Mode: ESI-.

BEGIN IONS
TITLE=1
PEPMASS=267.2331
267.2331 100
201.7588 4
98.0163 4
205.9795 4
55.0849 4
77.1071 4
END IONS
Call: Best ion formula, uncertain: C17H31O2-. RT = 3.6 min Collision energy 77.

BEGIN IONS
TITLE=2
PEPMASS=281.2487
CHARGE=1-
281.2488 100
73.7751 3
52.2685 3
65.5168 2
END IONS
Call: Best ion formula, uncertain: C18H33O2-. This scan alone may not settle the call. RT = 3.6 min Collision energy 77.

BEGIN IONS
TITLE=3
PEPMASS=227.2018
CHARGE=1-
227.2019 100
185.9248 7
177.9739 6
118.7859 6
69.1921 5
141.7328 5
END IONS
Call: The ion is C14H27O2-. This scan alone may not settle the call. RT = 3.6 min Collision energy 77.

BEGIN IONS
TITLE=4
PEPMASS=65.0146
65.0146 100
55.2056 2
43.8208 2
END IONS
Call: Best ion formula, uncertain: C3HN2-. This scan alone may not settle the call. RT = 3.6 min Collision energy 77.

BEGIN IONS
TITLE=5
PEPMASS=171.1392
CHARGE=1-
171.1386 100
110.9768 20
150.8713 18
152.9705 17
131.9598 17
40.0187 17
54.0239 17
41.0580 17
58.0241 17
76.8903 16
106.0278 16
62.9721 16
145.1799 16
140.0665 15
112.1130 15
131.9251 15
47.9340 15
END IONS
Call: Best ion formula, uncertain: C10H19O2-. Much of the strong signal is not assigned to this ion. RT = 3.6 min Collision energy 77.

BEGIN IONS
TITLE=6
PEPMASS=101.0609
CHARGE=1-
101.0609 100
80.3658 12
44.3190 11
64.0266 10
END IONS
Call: Best ion formula, uncertain: C5H9O2-. This scan alone may not settle the call. RT = 3.6 min Collision energy 77.

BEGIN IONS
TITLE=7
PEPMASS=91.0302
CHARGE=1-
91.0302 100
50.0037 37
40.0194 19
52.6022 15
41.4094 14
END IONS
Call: The ion is C5H3N2-. This scan alone may not settle the call. RT = 3.6 min Collision energy 77.

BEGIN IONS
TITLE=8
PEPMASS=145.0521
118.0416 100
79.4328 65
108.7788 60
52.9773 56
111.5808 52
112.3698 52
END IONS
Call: The ion is C7H5N4-. This scan alone may not settle the call. Much of the strong signal is not assigned to this ion. RT = 3.6 min Collision energy 77.

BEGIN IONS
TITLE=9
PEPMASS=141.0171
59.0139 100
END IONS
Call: Probably not a sample metabolite as such: salt cluster ion, C4H6O4Na-. This scan alone may not settle the call. Confidence 0.95. RT = 3.6 min Collision energy 77.

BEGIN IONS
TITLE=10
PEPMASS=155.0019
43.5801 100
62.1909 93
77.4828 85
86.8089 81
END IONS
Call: Best ion formula, uncertain: C3H7O5S-. This scan alone may not settle the call. Much of the strong signal is not assigned to this ion. RT = 3.6 min Collision energy 77.

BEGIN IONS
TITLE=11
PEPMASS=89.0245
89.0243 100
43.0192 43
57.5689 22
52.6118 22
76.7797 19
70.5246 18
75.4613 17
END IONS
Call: The ion is C3H5O3-. This scan alone may not settle the call. RT = 3.6 min Collision energy 77.

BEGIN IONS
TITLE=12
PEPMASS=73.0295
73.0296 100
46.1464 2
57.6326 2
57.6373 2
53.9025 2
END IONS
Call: Best ion formula, uncertain: C3H5O2-. This scan alone may not settle the call. RT = 3.7 min Collision energy 77.

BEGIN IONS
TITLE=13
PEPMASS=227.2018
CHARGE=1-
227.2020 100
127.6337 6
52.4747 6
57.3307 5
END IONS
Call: The ion is C14H27O2-. This scan alone may not settle the call. RT = 3.7 min Collision energy 77.

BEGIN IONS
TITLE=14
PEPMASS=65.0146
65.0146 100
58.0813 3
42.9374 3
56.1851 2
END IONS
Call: The ion is C3HN2-. Another ion of the same compound would help confirm this. RT = 3.7 min Collision energy 77.

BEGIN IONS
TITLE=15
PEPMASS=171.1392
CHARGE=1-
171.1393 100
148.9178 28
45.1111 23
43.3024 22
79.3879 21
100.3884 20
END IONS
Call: The ion is C10H19O2-. This scan alone may not settle the call. The spectrum may be mixed. RT = 3.7 min Collision energy 77.

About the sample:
Organism: Escherichia coli
MS platform: Thermo Orbitrap Exploris 240
Run details: time: 2 h; dose: 4x MIC; strain: clinical isolate; material: bacterial cell pellet; sample source: E coli bacteria medium supernatant; treatment: 4MIC CZA - 0MIC TGC
Title: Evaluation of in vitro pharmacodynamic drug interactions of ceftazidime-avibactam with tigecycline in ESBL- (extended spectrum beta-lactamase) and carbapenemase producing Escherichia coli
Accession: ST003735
